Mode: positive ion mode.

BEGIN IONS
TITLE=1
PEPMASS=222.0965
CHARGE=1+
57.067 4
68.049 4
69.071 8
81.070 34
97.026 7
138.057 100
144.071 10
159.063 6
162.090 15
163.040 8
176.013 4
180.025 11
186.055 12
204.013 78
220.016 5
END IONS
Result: Ion formula probably C8H16NO6+. A better scan would help confirm this. Much of the strong signal is not assigned to this ion. It comes off at 23.0 min.

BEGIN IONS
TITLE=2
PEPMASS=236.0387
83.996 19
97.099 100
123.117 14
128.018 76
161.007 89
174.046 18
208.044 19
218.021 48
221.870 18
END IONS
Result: Losses from the precursor: CO to 208.044, C2H5NO2 to 161.007. Tentative formulas, best first: C8H14NO3S2+ (score 0.09, explains 58%). It comes off at 23.1 min.

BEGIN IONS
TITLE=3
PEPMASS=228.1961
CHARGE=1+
55.056 33 C4H7+
67.056 26
79.053 3
81.071 100 C6H9+
83.083 9
84.090 18
93.072 20
95.084 48 C7H11+
97.057 12
105.065 30
106.027 17
109.100 15 C8H13+
133.094 14
145.930 6
175.142 2
END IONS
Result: The ion is C13H26NO2+. A better scan would help confirm this. (p = 0.98). It comes off at 23.6 min.

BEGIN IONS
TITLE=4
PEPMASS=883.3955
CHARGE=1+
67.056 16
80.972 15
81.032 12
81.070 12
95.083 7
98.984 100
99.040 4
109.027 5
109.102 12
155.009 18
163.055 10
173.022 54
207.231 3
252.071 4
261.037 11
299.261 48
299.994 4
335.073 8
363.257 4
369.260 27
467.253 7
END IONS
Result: Fragments with one fitting formula: 109.102 C8H13+, 67.056 C5H7+. It comes off at 23.7 min.

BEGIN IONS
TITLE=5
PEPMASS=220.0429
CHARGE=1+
58.995 12 C2H3S+
73.010 13 C3H5S+
101.009 3
133.048 7
134.057 2
159.069 2
164.818 2
174.037 5 C10H8NS+ (CH2O2 lost)
190.032 4 C10H8NOS+ (CH2O lost)
192.049 8 C10H10NOS+ (CO lost)
192.139 1
218.030 3
220.043 100 C11H10NO2S+ precursor
END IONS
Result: Ion C11H10NO2S+, likely [M+H]+ of C11H9NO2S; structure open. (p = 0.86). It comes off at 23.3 min.
Possible structures for C11H9NO2S [M+H]+ (probability): 0.45 Pulicatin D, Cc1sc(-c2ccccc2O)nc1C=O; 0.55 none of these

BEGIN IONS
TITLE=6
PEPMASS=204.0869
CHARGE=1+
99.964 8
100.032 30
120.098 5
138.057 100 C7H8NO2+ (CH6O3 lost)
147.121 14
END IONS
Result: Ion formula probably C8H14NO5+. (p = 0.60). It comes off at 23.6 min.
Possible structures for C8H15NO6 [M+H-H2O]+ (probability): 0.30 N-acetylglucosamine, CC(=O)NC1C(O)OC(CO)C(O)C1O; 0.70 none of these

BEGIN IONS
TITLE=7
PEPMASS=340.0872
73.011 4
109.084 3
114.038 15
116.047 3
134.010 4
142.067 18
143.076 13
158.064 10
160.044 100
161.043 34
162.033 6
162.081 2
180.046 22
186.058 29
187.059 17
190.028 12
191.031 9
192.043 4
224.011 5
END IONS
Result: [M+H]+ of C15H18N2O3S2; a weak lead is Pyochelin Methyl Ester, COC(=O)C1CSC(C2CSC(c3ccccc3O)=N2)N1C or something close to it. The selected precursor is its M+1 isotope peak. (p = 0.57). It comes off at 23.4 min.

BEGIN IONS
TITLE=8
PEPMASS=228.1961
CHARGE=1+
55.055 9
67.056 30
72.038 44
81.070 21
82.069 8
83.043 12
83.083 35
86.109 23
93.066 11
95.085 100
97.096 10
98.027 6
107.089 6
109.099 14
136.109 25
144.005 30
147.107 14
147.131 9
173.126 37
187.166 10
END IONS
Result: The ion is C13H26NO2+. Much of the strong signal is not assigned to this ion. It comes off at 23.8 min.

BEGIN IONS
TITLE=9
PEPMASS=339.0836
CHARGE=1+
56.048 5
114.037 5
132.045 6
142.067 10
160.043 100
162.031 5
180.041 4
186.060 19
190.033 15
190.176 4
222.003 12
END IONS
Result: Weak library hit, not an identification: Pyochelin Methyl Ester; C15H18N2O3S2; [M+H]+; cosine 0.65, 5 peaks. It comes off at 23.1 min.

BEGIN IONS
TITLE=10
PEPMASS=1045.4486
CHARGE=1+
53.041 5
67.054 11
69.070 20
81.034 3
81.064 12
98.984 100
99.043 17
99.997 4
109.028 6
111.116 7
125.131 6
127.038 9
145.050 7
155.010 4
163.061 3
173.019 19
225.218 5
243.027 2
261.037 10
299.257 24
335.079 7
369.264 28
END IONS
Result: Fragments with one fitting formula: 125.131 C9H17+, 111.116 C8H15+, 69.070 C5H9+. It comes off at 23.1 min.

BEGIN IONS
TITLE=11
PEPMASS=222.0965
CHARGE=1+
60.045 20 C2H6NO+
71.049 12 C4H7O+
94.075 50
126.053 5
134.102 13
138.051 100
144.064 50 C6H10NO3+ (C2H6O3 lost)
168.065 38 C8H10NO3+ (3 H2O lost)
176.047 14
193.159 9
194.043 28
204.001 28
204.044 22
END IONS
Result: [M+H]+ of C8H15NO6; a weak lead is N-acetylglucosamine, CC(=O)NC1C(O)OC(CO)C(O)C1O or something close to it. (p = 0.63). It comes off at 23.0 min.
Possible structures for C8H15NO6 [M+H]+ (probability): 0.43 N-acetylglucosamine, CC(=O)NC1C(O)OC(CO)C(O)C1O; 0.09 N-Acetyl-D-Mannosamine, CC(=O)NC(C=O)C(O)C(O)C(O)CO; 0.48 none of these

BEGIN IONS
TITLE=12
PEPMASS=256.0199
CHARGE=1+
81.108 9
85.010 39 C4H5S+
138.139 17
238.008 100 C11H9ClNOS+ (H2O lost)
END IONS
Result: Ion formula probably C11H11ClNO2S+. (p = 0.50). It comes off at 23.9 min.

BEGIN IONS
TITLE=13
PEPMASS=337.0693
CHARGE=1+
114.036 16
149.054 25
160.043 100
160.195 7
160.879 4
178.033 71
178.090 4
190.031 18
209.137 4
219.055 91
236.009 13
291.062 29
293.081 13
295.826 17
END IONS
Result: Losses from the precursor: CO2 to 293.081, CH2O2 to 291.062. Tentative formulas, best first: C11H17N2O8S+ (score 0.20, explains 84%). It comes off at 23.4 min.

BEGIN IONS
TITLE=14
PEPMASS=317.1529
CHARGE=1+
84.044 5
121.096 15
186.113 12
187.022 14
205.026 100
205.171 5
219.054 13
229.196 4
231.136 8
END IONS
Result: Tentative formulas, best first: C14H25N2O4S+ (score 0.08, explains 83%). It comes off at 23.5 min.

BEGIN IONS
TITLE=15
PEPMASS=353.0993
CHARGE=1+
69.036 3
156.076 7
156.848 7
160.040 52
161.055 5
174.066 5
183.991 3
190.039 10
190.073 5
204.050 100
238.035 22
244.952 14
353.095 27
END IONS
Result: Not annotated. It comes off at 23.0 min.

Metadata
Species: Streptomyces sp.
Instrument: 6530A Q-TOF LC/MS
Latitude and longitude as deposited: 18.06 N, 89.48 W
Title: Mexican Actinobacterial Isolates
